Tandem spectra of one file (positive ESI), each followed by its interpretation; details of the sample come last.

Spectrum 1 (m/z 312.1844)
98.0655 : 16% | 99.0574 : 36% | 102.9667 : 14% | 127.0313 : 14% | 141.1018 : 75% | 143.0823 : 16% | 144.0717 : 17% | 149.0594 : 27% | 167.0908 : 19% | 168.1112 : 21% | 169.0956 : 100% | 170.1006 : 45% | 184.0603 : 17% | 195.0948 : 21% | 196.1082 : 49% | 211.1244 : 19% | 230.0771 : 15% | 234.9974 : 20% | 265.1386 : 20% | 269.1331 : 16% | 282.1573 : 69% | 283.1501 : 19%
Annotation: No confident match or formula. Retention time: 3.2 min.

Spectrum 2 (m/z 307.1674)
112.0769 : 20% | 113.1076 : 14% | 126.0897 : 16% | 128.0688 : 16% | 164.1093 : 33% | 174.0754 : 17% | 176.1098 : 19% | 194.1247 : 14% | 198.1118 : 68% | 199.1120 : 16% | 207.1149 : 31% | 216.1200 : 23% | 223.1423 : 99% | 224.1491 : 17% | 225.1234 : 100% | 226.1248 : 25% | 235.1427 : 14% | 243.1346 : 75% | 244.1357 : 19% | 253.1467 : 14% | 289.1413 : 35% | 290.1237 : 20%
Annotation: Fragments with one fitting formula: 113.1076 C6H13N2+. Tentative formulas, best first: C13H27N2O4S+ (score 0.12, explains 87%). Retention time: 2.0 min.

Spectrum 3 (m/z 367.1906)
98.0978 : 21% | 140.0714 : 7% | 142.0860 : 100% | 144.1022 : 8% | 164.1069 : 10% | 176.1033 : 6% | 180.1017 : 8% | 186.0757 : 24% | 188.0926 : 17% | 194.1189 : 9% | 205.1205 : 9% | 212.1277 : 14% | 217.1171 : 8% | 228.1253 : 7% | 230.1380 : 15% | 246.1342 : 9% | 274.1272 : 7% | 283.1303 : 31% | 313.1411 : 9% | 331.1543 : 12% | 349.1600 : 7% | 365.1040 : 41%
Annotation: Fragments with one fitting formula: 98.0978 C6H12N+. Retention time: 1.4 min.

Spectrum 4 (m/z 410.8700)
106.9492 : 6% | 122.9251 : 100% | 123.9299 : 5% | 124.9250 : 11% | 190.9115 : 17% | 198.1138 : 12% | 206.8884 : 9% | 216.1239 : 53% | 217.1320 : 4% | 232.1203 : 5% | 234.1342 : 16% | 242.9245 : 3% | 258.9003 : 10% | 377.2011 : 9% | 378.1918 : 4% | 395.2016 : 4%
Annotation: Likely inorganic or metal-containing ion. Retention time: 1.2 min.

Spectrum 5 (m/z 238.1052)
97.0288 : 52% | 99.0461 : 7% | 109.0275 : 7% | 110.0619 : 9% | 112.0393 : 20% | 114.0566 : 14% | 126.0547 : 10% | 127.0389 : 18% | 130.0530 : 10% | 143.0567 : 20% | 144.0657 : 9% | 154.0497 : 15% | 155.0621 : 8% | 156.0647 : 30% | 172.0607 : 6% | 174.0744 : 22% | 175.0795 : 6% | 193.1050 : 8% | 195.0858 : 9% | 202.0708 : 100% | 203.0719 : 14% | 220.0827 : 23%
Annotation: Fragments with one fitting formula: 114.0566 C5H8NO2+, 110.0619 C6H8NO+. Retention time: 1.4 min.

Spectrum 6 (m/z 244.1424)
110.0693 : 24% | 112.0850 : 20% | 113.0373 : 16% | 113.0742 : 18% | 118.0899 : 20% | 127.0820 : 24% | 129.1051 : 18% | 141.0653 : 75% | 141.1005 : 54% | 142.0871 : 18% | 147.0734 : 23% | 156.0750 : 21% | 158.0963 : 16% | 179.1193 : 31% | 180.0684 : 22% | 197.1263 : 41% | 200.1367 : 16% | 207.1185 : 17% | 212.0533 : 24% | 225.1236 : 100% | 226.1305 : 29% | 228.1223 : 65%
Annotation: Precursor loses H2O to 226.1305. Retention time: 1.6 min.

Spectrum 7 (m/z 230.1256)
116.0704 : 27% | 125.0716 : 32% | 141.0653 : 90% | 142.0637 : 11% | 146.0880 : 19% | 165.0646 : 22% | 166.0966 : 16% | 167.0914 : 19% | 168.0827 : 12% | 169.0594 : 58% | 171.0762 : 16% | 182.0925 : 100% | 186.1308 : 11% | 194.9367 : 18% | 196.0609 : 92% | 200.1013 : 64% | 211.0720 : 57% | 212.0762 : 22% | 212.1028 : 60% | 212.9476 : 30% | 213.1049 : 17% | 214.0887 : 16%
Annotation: Unassigned. Retention time: 2.4 min.

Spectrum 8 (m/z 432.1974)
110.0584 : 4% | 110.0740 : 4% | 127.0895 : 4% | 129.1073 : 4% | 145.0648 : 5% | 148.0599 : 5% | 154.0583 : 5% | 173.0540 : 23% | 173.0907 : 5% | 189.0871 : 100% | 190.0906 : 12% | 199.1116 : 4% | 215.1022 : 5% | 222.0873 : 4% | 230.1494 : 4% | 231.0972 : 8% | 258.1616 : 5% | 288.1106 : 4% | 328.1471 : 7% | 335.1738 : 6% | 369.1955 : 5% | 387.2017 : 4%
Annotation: Fragments with one fitting formula: 173.0540 C6H9N2O4+. Tentative formulas, best first: C22H30N3O4S+ (score 0.09, explains 96%). Retention time: 3.2 min.

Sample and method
Species named by the depositors: Colostethus panamansis
Instrument: maXis
Medium: R2A broth
Extract: ethyl acetate
Setting: ventral skin
Data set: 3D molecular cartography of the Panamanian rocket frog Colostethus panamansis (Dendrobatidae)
